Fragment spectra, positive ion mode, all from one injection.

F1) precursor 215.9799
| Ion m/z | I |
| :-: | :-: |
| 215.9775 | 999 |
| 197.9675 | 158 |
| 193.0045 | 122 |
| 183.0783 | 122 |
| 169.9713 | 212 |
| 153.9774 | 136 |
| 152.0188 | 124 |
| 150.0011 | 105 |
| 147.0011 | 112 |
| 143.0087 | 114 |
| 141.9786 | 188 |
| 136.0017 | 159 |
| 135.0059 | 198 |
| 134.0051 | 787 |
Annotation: Tentatively 2-Benzothiazolesulfonic acid, O=S(=O)(O)c1nc2ccccc2s1 (C7H5NO3S2, [M+H]+). RT = 2.6 min

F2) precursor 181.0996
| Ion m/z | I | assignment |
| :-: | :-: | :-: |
| 181.0970 | 999 | precursor |
| 172.0345 | 14 |  |
| 168.0535 | 15 |  |
| 161.0435 | 15 |  |
| 160.0215 | 14 |  |
| 153.1031 | 52 | C8H13N2O+ |
| 152.0358 | 14 |  |
| 151.0885 | 21 |  |
| 151.0182 | 14 |  |
| 140.0585 | 15 |  |
| 126.0731 | 29 |  |
| 125.0707 | 199 | C6H9N2O+ |
| 109.0005 | 14 |  |
| 97.9696 | 19 |  |
Annotation: The ion is C9H13N2O2+. This scan alone may not settle the call. RT = 2.7 min

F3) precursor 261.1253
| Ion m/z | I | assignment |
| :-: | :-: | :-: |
| 261.1232 | 999 | precursor |
| 243.1101 | 99 | C14H15N2O2+ |
| 233.1264 | 138 | C13H17N2O2+ |
| 216.1182 | 88 |  |
| 215.1174 | 271 | C13H15N2O+ |
| 187.1222 | 180 | C12H15N2+ |
| 171.0948 | 63 |  |
| 171.0730 | 87 |  |
| 170.0676 | 184 |  |
| 160.1111 | 174 | C11H14N+ |
| 153.0642 | 61 | C7H9N2O2+ |
| 121.0823 | 62 |  |
| 120.0802 | 610 | C8H10N+ |
| 103.0538 | 62 | C8H7+ |
Annotation: Tentatively cyclo(Phe-4-Hyp), O=C1C(Cc2ccccc2)N=C(O)C2CC(O)CN12 (C14H16N2O3, [M+H]+). Class: Carboxylic acids and derivatives. RT = 2.9 min.
Possible structures for C14H16N2O3 [M+H]+ (probability): cyclo(Phe-4-Hyp), O=C1C(Cc2ccccc2)N=C(O)C2CC(O)CN12, p=0.51; cyclo(-L-Phe-D-6-Hyp), O=C1C(Cc2ccccc2)N=C(O)C2(O)CCCN12, p=0.12; 3S-hydroxylcyclo(S-Pro-S-Phe), O=C1NC(Cc2ccccc2)C(=O)N2C(O)CCC12, p=0.07; O=C1NC(Cc2ccccc2)C(=O)N2CCC(O)C12, p=0.04; something else, p=0.26

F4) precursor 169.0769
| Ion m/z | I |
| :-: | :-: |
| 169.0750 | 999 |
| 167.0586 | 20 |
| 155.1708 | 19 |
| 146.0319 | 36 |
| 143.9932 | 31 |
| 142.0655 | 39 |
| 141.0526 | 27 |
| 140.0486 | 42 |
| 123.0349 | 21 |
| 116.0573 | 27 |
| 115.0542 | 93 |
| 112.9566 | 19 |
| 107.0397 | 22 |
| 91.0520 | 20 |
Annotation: C11H9N2+; most likely C11H8N2 as [M+H]+. No structure assigned. RT = 3.0 min

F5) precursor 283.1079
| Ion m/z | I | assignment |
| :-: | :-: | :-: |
| 283.1044 | 999 | precursor |
| 281.1054 | 65 |  |
| 265.0952 | 221 | C16H13N2O2+ |
| 263.1030 | 61 |  |
| 237.1013 | 282 | C15H13N2O+ |
| 223.0891 | 51 |  |
| 210.1127 | 44 |  |
| 209.1055 | 39 | C14H13N2+ |
| 195.0903 | 84 | C13H11N2+ |
| 186.0387 | 39 |  |
| 177.0563 | 47 |  |
| 170.0460 | 39 |  |
| 169.0742 | 60 | C11H9N2+ |
| 150.0510 | 93 |  |
Annotation: Best ion formula, uncertain: C16H15N2O3+. RT = 3.0 min

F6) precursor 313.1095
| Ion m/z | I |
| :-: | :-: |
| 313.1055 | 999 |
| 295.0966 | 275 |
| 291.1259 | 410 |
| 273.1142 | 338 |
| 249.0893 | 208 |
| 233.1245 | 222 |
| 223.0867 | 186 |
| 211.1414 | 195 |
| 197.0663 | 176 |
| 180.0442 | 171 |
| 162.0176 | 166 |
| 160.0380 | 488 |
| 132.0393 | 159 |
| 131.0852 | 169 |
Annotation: The ion is C18H17O5+. This scan alone may not settle the call. Some main peaks are unassigned, so the spectrum may be mixed. RT = 3.1 min

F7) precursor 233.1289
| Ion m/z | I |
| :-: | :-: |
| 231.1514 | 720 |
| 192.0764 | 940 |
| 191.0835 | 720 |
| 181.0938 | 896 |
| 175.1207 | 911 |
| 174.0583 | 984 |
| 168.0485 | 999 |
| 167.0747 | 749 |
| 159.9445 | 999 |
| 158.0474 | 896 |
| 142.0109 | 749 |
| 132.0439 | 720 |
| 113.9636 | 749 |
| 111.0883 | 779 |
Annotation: Best ion formula, uncertain: C11H18N2NaO2+. This ion alone may not settle the call. RT = 3.1 min

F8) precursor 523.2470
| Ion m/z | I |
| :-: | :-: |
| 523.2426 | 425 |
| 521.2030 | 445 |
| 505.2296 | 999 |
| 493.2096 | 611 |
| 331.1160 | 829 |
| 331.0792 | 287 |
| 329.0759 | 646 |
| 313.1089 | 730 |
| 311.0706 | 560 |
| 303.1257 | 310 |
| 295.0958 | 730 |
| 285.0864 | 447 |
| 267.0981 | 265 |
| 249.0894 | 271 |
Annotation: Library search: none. No formula scored well. Neutral losses: H2O to 505.2296. RT = 3.1 min

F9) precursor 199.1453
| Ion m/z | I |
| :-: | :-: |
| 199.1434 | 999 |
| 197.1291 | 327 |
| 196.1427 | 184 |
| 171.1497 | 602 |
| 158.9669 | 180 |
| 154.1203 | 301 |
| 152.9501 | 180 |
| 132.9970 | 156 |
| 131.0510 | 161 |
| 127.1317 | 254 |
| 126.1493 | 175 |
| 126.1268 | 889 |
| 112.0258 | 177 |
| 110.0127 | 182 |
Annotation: Best ion formula, uncertain: C10H19N2O2+. Some main peaks are unassigned, so the spectrum may be mixed. RT = 3.2 min

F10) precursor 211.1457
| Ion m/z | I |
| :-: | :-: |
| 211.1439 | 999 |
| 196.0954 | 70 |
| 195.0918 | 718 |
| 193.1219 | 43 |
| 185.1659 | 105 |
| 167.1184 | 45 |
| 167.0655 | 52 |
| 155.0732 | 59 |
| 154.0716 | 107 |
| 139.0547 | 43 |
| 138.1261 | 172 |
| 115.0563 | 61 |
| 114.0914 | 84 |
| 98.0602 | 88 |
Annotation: Best ion formula, uncertain: C11H19N2O2+. This scan alone may not settle the call. RT = 3.5 min

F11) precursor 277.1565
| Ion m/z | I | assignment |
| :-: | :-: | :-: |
| 277.1542 | 999 | precursor |
| 249.1610 | 368 | C14H21N2O2+ |
| 233.1284 | 74 | C13H17N2O2+ |
| 204.1361 | 267 | C13H18NO+ |
| 171.1132 | 142 | C8H15N2O2+ |
| 148.0755 | 90 | C9H10NO+ |
| 136.0748 | 591 | C8H10NO+ |
| 135.0689 | 97 |  |
| 121.0646 | 84 | C8H9O+ |
| 120.0800 | 151 | C8H10N+ |
| 119.0518 | 126 |  |
| 114.0406 | 132 |  |
| 107.0479 | 347 | C7H7O+ |
| 91.0543 | 75 | C7H7+ |
Annotation: Likely Cyclo(Tyr-Leu), CC(C)CC1NC(=O)C(Cc2ccc(O)cc2)NC1=O or a close isomer (C15H20N2O3, [M+H]+). Class: Carboxylic acids and derivatives. RT = 3.5 min.
Possible structures for C15H20N2O3 [M+H]+ (probability): Cyclo(Tyr-Leu), CC(C)CC1NC(=O)C(Cc2ccc(O)cc2)NC1=O, p=0.74; CCC(C)C1NC(=O)C(Cc2ccc(O)cc2)NC1=O, p=0.12; something else, p=0.14

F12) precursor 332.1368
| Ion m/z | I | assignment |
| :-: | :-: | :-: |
| 315.1599 | 82 |  |
| 306.3787 | 99 |  |
| 278.1346 | 78 |  |
| 253.0985 | 72 |  |
| 241.0186 | 71 |  |
| 217.0860 | 112 |  |
| 216.0874 | 999 | C10H10N5O+ |
| 189.0942 | 119 |  |
| 188.0942 | 133 |  |
| 173.0646 | 76 | C5H9N4O3+ |
| 164.9720 | 87 |  |
| 148.0613 | 492 |  |
| 136.0612 | 134 |  |
| 107.0809 | 84 | C3H11N2O2+ |
Annotation: [M+H]+ of C15H17N5O4; a weak lead is N6-MFF-dA, OCC1OC(n2cnc3c(NCc4ccco4)ncnc32)CC1O or something close to it. RT = 3.5 min.
Possible structures for C15H17N5O4 [M+H]+ (probability): CC1OC(n2cnc3c(NCc4ccco4)ncnc32)C(O)C1O, p=0.19; N6-MFF-dA, OCC1OC(n2cnc3c(NCc4ccco4)ncnc32)CC1O, p=0.14; something else, p=0.67

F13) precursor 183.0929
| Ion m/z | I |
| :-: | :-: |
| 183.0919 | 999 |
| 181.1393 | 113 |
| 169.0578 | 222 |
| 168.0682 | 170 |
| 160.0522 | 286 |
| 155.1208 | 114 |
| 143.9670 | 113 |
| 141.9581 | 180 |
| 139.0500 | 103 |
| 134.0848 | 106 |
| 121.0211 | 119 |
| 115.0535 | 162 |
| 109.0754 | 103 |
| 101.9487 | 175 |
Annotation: Best ion formula, uncertain: C12H11N2+. This scan alone may not settle the call. RT = 3.6 min

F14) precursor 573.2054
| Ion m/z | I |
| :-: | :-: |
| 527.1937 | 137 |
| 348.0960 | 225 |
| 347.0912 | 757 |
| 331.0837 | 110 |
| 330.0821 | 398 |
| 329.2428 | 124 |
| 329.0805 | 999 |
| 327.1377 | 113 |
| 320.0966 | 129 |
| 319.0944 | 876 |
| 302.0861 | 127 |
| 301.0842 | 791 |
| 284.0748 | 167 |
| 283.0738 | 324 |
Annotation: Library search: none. Ranked ion formulas (unconfirmed): C26H39O10P2+, score 0.13. Neutral losses: CH2O2 to 527.1937. RT = 3.6 min

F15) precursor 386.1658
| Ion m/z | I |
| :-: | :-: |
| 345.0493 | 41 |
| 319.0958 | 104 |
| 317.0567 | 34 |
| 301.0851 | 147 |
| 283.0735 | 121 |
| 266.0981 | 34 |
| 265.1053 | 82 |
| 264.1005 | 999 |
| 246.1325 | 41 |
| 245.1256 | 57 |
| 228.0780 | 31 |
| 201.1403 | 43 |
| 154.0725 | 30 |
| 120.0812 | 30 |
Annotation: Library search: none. Ranked ion formulas (unconfirmed): C21H24NO6+, score 0.10. RT = 3.8 min

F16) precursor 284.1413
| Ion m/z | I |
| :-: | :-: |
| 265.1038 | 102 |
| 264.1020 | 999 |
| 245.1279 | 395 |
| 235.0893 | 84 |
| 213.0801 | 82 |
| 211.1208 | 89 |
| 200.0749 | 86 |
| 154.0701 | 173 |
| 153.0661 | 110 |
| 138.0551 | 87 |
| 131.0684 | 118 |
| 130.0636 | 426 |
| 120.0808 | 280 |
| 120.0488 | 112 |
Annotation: The ion is C16H18N3O2+. This scan alone may not settle the call. RT = 3.8 min

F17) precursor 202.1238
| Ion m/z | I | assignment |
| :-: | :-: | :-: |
| 202.1225 | 863 | precursor |
| 184.0059 | 65 |  |
| 175.0912 | 63 |  |
| 174.0910 | 999 | C11H12NO+ |
| 173.0819 | 68 |  |
| 162.9461 | 65 |  |
| 160.0617 | 83 |  |
| 159.0672 | 71 |  |
| 146.1025 | 127 |  |
| 145.0885 | 165 |  |
| 145.0244 | 68 |  |
| 143.0730 | 69 |  |
| 130.0614 | 189 |  |
| 129.0583 | 74 |  |
Annotation: C13H16NO+; most likely C13H15NO as [M+H]+. No structure assigned. RT = 3.9 min.
Possible structures for C13H15NO [M+H]+ (probability): 6-ethoxy-2,4-dimethylquinoline, CCOc1ccc2nc(C)cc(C)c2c1, p=0.19; something else, p=0.81

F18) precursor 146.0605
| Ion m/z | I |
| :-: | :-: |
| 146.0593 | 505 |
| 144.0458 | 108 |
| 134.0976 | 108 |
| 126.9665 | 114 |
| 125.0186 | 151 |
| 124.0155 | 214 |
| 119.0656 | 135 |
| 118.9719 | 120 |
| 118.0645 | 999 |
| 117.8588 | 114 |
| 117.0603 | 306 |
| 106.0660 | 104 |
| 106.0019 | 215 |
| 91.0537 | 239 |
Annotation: The ion is C9H8NO+. RT = 3.9 min

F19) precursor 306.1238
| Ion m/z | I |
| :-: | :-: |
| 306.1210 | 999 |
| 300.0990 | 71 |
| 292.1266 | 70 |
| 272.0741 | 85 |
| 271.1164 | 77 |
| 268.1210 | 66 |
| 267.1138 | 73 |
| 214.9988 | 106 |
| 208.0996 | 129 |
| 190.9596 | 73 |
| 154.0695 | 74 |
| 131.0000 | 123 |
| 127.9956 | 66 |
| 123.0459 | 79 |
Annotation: Best ion formula, uncertain: C16H17N3NaO2+. This ion alone may not settle the call. RT = 4.0 min

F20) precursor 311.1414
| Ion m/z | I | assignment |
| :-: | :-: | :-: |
| 311.1386 | 999 | precursor |
| 283.1435 | 313 | C17H19N2O2+ |
| 252.1337 | 104 |  |
| 238.1228 | 122 | C16H16NO+ |
| 236.1187 | 96 |  |
| 205.0958 | 199 | C11H13N2O2+ |
| 181.0481 | 96 |  |
| 177.1050 | 101 |  |
| 149.0617 | 98 |  |
| 137.0776 | 188 |  |
| 136.0747 | 319 | C8H10NO+ |
| 120.0802 | 488 | C8H10N+ |
| 119.0489 | 179 | C8H7O+ |
| 107.0478 | 470 | C7H7O+ |
Annotation: Best ion formula, uncertain: C18H19N2O3+. RT = 4.0 min.
Possible structures for C18H18N2O3 [M+H]+ (probability): cyclo(L-Tyr-Phe), O=C1NC(Cc2ccc(O)cc2)C(=O)NC1Cc1ccccc1, p=0.20; something else, p=0.80

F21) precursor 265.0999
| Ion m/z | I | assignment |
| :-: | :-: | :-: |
| 265.0959 | 999 | precursor |
| 263.1281 | 68 |  |
| 251.0941 | 66 |  |
| 248.0869 | 75 |  |
| 247.0856 | 289 | C16H11N2O+ |
| 235.0874 | 96 | C15H11N2O+ |
| 219.0941 | 167 |  |
| 213.1673 | 55 |  |
| 207.0893 | 166 |  |
| 206.0838 | 485 |  |
| 177.0008 | 62 |  |
| 174.9864 | 61 |  |
| 167.0592 | 105 | C11H7N2+ |
| 133.1003 | 62 |  |
Annotation: C16H13N2O2+; most likely C16H12N2O2 as [M+H]+. No structure assigned. RT = 4.2 min.
Possible structures for C16H12N2O2 [M+H]+ (probability): Perlolyrine, OCc1ccc(-c2nccc3c2[nH]c2ccccc23)o1, p=0.49; [2-(9H-pyrido[3,4-b]indol-1-yl)furan-3-yl]methanol, OCc1ccoc1-c1nccc2c1[nH]c1ccccc12, p=0.06; OCc1ccc(-c2nccc3[nH]c4ccccc4c23)o1, p=0.06; something else, p=0.39

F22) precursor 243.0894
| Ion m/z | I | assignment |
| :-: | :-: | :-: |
| 243.0862 | 999 | precursor |
| 216.0768 | 144 | C11H10N3O2+ |
| 209.9485 | 61 |  |
| 200.0779 | 96 |  |
| 199.0684 | 85 |  |
| 198.0642 | 521 | C11H8N3O+ |
| 173.0934 | 66 |  |
| 172.0862 | 504 | C10H10N3+ |
| 171.0711 | 93 |  |
| 170.0706 | 197 | C10H8N3+ |
| 154.0737 | 105 |  |
| 146.0708 | 60 | C8H8N3+ |
| 145.0767 | 111 | C9H9N2+ |
| 129.0561 | 61 |  |
Annotation: Tentatively lumichrome, Cc1cc2nc3[nH]c(=O)[nH]c(=O)c3nc2cc1C (C12H10N4O2, [M+H]+). Class: Pteridines and derivatives. RT = 4.3 min.
Possible structures for C12H10N4O2 [M+H]+ (probability): lumichrome, Cc1cc2nc3[nH]c(=O)[nH]c(=O)c3nc2cc1C, p=0.61; something else, p=0.39

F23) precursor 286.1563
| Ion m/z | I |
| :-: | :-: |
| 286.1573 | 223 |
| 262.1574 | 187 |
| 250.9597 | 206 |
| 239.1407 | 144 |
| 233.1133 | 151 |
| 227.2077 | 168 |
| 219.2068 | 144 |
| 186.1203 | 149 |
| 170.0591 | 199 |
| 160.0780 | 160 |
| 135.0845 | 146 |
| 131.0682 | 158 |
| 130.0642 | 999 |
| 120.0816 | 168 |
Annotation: Best ion formula, uncertain: C16H20N3O2+. Some main peaks are unassigned, so the spectrum may be mixed. RT = 4.3 min

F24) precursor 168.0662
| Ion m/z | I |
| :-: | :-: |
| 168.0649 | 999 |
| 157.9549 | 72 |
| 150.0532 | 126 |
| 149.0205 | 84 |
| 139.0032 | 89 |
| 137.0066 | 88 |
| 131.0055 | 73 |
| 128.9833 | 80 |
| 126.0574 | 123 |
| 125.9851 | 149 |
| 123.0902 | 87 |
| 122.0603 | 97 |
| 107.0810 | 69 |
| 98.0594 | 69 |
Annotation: C8H10NO3+; most likely C8H9NO3 as [M+H]+. No structure assigned. RT = 4.4 min

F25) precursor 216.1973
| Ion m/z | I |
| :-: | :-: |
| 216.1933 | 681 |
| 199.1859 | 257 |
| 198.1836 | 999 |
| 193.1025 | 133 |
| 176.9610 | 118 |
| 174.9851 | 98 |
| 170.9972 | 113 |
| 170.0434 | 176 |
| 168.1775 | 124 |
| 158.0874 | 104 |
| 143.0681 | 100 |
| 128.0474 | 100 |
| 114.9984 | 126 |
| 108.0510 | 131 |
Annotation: Best ion formula, uncertain: C12H26NO2+. RT = 4.6 min

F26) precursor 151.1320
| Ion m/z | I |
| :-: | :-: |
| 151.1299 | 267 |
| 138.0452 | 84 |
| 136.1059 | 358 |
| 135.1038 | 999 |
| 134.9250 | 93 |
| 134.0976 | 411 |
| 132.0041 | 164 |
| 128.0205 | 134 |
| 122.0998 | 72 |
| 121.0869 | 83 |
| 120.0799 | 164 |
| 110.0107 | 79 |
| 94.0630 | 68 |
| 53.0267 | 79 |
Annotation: Best ion formula, uncertain: C10H16N+. The selected precursor is its M+1 isotope peak. RT = 4.7 min

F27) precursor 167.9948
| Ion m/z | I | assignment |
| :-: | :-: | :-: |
| 167.9937 | 999 | precursor |
| 165.9962 | 24 |  |
| 141.9896 | 23 |  |
| 141.9564 | 24 |  |
| 137.0215 | 43 |  |
| 136.0198 | 229 | C7H6NS+ |
| 135.0132 | 508 |  |
| 127.0406 | 23 |  |
| 125.0240 | 37 |  |
| 124.0210 | 220 | C6H6NS+ |
| 110.0170 | 56 |  |
| 109.0111 | 60 | C6H5S+ |
| 108.0035 | 24 |  |
| 94.9452 | 23 |  |
Annotation: [M+H]+ of C7H5NS2, probably 2-Mercaptobenzothiazole, Sc1nc2ccccc2s1. Class: Benzothiazoles. RT = 5.0 min.
Possible structures for C7H5NS2 [M+H]+ (probability): 2-Mercaptobenzothiazole, Sc1nc2ccccc2s1, p=0.89; something else, p=0.11

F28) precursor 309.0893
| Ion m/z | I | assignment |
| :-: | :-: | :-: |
| 309.0865 | 715 | precursor |
| 307.1507 | 87 |  |
| 291.0752 | 346 | C17H11N2O3+ |
| 281.0919 | 115 | C16H13N2O3+ |
| 264.0842 | 183 |  |
| 263.0817 | 999 | C16H11N2O2+ |
| 235.0844 | 103 | C15H11N2O+ |
| 234.0795 | 98 |  |
| 233.0697 | 114 | C15H9N2O+ |
| 217.0788 | 114 |  |
| 207.0906 | 115 | C14H11N2+ |
| 206.0842 | 188 |  |
| 181.0966 | 76 |  |
| 154.0648 | 85 | C11H8N+ |
Annotation: Best ion formula, uncertain: C17H13N2O4+. RT = 5.2 min.
Possible structures for C17H12N2O4 [M+H]+ (probability): Flazin, O=C(O)c1cc2c([nH]c3ccccc32)c(-c2ccc(CO)o2)n1, p=0.49; Chaetominedione, O=c1[nH]c(O)c2cc3ccccc3nc2c1-c1ccc(CO)o1, p=0.05; something else, p=0.46

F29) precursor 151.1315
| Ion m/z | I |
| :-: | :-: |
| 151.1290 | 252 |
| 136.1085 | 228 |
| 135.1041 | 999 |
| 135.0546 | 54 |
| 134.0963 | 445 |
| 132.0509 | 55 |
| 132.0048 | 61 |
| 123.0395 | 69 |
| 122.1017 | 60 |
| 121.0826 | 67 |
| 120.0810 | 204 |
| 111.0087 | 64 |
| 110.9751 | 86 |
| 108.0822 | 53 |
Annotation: Best ion formula, uncertain: C10H16N+. The selected precursor is its M+1 isotope peak. RT = 5.4 min

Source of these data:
Source given for the study: mixed oral bacterial isolates
MS platform: maXis
Material: biofilm extract
Study: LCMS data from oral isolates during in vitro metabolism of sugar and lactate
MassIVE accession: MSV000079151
